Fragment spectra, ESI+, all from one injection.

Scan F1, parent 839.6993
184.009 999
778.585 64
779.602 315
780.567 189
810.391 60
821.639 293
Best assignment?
Tentative composition C49H96N2O6P+. A better scan would help confirm this. Observed at 23.4 min.

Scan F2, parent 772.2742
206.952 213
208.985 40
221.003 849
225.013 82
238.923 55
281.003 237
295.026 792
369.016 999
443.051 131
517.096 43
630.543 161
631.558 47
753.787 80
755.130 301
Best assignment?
Reads as siloxane background ion. A better scan would help confirm this. Estimated probability 0.93. Observed at 23.7 min.

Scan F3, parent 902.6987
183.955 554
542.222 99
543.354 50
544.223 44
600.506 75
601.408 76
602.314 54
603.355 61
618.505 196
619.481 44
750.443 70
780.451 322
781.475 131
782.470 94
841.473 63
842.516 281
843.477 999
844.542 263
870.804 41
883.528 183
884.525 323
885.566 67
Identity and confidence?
Tentative composition C54H97NO7P+. A better scan would help confirm this. Observed at 23.8 min.

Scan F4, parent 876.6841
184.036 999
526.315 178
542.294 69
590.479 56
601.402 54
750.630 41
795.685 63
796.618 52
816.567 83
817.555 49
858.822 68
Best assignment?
Tentative composition C52H95NO7P+. A better scan would help confirm this. Observed at 23.8 min.

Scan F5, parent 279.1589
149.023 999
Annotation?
Likely formula C16H22O4 ([M+H]+, ion C16H23O4+). Likely class: Benzene and substituted derivatives. Estimated probability 0.80. Observed at 23.8 min.
Candidates for C16H22O4 [M+H]+, with the chance of each: Dibutyl phthalate, CCCCOC(=O)c1ccccc1C(=O)OCCCC, p=0.27; Diisobutyl phthalate, CC(C)COC(=O)c1ccccc1C(=O)OCC(C)C, p=0.07; Octyl hydrogen phthalate, CCCCCCCCOC(=O)c1ccccc1C(=O)O, p=0.06; something else, p=0.60

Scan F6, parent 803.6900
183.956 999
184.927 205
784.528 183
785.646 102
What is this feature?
Tentative composition C46H94N2O6P+. The selected precursor is its M+2 isotope peak. Observed at 23.9 min.

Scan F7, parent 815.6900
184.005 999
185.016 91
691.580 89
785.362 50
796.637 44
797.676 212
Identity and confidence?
Tentative composition C47H94N2O6P+. The selected precursor is its M+2 isotope peak. Observed at 24.0 min.

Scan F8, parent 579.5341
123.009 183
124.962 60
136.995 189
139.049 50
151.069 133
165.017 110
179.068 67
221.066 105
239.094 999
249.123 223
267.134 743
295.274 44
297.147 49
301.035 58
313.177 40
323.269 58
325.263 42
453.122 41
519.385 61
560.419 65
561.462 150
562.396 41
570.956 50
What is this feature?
The ion is C37H71O4+. A better scan would help confirm this. Observed at 24.1 min.

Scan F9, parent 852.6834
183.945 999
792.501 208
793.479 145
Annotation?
Tentative composition C50H95NO7P+. A better scan would help confirm this. Much of the strong signal is not assigned to this ion. Observed at 24.1 min.

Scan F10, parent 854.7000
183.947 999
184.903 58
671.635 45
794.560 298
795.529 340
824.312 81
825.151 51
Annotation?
Tentative composition C50H97NO7P+. A better scan would help confirm this. Much of the strong signal is not assigned to this ion. Observed at 24.2 min.

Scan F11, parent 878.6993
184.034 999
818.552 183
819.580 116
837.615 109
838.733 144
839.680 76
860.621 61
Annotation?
Tentative composition C52H97NO7P+. A better scan would help confirm this. Much of the strong signal is not assigned to this ion. Observed at 24.3 min.

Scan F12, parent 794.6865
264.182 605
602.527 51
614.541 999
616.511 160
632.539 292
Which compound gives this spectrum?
The ion is C48H92NO7+. A better scan would help confirm this. Observed at 24.3 min.

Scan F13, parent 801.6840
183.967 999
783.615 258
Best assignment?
Tentative composition C46H94N2O6P+. A better scan would help confirm this. Observed at 24.5 min.

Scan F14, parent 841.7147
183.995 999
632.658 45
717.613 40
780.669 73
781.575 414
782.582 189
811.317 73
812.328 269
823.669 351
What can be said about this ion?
Tentative composition C49H98N2O6P+. A better scan would help confirm this. Observed at 24.6 min.

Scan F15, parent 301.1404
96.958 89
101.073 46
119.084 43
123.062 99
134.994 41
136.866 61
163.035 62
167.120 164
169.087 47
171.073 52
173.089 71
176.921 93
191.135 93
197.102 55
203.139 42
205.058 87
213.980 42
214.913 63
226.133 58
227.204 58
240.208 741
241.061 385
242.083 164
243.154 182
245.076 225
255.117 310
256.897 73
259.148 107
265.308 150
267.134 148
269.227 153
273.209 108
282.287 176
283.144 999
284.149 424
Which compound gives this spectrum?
Tentative composition C16H22NaO4+. A better scan would help confirm this. Much of the strong signal is not assigned to this ion. Observed at 24.6 min.

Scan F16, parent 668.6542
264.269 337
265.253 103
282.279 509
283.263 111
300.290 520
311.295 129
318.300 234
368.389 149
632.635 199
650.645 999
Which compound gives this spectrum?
Mass differences fit H2O to 650.645, 2 H2O to 632.635. Fragment formulas: 650.645 C42H84NO3+, 300.290 C18H38NO2+, 282.279 C18H36NO+. Likely the lipid Cer 42:0;O3 (C42H85NO4, [M+H]+). Estimated probability 0.72. Observed at 24.7 min.

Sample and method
Sample origin: Homo sapiens
Mass spectrometer: LTQ Velos ETD
Study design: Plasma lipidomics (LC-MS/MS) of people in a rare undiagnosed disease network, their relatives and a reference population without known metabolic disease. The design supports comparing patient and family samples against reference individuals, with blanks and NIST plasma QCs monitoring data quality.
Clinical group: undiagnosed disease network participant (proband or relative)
Method: LC-MS/MS lipidomics positive mode
Material: blood plasma
Project: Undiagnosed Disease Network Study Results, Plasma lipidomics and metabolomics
